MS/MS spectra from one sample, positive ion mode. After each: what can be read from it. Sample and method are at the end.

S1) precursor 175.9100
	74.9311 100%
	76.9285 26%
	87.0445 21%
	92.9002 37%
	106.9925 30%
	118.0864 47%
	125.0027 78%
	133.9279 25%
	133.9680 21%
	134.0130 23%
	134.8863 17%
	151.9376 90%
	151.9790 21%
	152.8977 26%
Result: Likely inorganic or metal-containing ion. Elutes at 2.7 min.

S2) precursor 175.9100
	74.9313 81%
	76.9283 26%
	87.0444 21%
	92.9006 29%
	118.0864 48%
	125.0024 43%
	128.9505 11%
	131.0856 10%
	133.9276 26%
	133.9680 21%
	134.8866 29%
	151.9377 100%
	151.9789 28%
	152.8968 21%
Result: Likely inorganic or metal-containing ion. Elutes at 3.2 min.

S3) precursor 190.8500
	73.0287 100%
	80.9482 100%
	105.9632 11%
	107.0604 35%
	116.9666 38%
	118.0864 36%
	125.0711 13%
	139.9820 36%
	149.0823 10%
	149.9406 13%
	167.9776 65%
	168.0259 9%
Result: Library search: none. Formula: undetermined. Elutes at 3.4 min.

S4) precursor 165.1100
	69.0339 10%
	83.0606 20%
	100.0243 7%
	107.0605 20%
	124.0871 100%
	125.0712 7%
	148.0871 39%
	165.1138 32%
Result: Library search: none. Formula: undetermined. Elutes at 3.5 min.

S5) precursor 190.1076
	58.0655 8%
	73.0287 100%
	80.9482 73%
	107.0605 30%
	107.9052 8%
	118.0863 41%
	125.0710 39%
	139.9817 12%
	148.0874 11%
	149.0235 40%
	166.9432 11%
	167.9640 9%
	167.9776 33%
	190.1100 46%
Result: Best ion formula, uncertain: C9H12N5+. The call may need more than this one scan. Some main peaks are unassigned, so the spectrum may be mixed. Elutes at 3.5 min.

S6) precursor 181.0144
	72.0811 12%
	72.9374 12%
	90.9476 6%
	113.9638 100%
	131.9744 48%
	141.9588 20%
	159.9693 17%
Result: Likely inorganic or metal-containing ion. Elutes at 3.7 min.

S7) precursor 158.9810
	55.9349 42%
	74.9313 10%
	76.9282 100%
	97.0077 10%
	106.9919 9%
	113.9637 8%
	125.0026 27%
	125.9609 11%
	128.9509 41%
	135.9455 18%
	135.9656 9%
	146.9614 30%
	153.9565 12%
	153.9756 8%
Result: Likely inorganic or metal-containing ion. Elutes at 3.7 min.

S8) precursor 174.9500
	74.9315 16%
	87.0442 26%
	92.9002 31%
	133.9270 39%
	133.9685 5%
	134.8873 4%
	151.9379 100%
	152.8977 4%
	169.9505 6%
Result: Likely inorganic or metal-containing ion. Elutes at 4.3 min.

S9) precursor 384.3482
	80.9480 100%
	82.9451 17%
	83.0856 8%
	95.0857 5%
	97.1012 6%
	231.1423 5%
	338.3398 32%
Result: Best ion formula, uncertain: C23H46NO3+. Elutes at 5.7 min.

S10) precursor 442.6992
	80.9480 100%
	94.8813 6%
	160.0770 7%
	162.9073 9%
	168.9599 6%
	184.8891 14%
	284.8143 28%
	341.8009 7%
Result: Likely inorganic or metal-containing ion. Elutes at 5.8 min.

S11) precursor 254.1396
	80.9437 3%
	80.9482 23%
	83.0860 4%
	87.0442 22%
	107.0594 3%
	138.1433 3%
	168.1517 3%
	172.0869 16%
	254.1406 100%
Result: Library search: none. Formula: undetermined. Elutes at 5.9 min.

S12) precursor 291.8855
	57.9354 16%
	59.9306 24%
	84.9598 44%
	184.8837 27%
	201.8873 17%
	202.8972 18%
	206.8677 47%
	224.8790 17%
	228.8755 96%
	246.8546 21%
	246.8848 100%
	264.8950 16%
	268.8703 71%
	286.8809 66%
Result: Likely inorganic or metal-containing ion. Elutes at 8.3 min.

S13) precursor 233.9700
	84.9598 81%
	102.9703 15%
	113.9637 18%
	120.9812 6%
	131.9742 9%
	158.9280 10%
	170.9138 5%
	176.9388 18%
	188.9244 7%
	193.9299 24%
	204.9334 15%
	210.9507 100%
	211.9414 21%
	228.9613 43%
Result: Likely inorganic or metal-containing ion. Elutes at 8.4 min.

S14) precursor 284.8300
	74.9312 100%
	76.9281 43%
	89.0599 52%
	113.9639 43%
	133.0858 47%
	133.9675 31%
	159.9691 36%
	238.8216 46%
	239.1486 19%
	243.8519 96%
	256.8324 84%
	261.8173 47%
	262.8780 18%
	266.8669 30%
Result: Likely inorganic or metal-containing ion. Elutes at 8.5 min.

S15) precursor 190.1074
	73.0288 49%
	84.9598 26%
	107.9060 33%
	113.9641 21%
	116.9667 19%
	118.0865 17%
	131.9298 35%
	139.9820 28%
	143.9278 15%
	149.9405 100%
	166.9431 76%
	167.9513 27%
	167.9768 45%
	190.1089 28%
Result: Best ion formula, uncertain: C8H16NO4+. Some main peaks are unassigned, so the spectrum may be mixed. Elutes at 8.9 min.

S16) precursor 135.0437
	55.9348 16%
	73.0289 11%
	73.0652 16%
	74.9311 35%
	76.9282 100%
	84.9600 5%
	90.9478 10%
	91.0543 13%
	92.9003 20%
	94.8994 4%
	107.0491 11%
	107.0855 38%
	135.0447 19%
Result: Best ion formula, uncertain: C8H7O2+. May be an in-source fragment. Some main peaks are unassigned, so the spectrum may be mixed. Elutes at 9.1 min.

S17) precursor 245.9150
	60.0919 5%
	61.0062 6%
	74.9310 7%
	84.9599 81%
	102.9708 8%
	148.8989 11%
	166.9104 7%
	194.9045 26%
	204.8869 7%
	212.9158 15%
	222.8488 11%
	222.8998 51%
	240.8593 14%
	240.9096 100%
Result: Likely inorganic or metal-containing ion. Elutes at 9.3 min.

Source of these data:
Instrument: Q Exactive
Run type: blank
Method: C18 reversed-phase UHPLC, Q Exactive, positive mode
Dataset: EMP 500 Metabolomics
Accession: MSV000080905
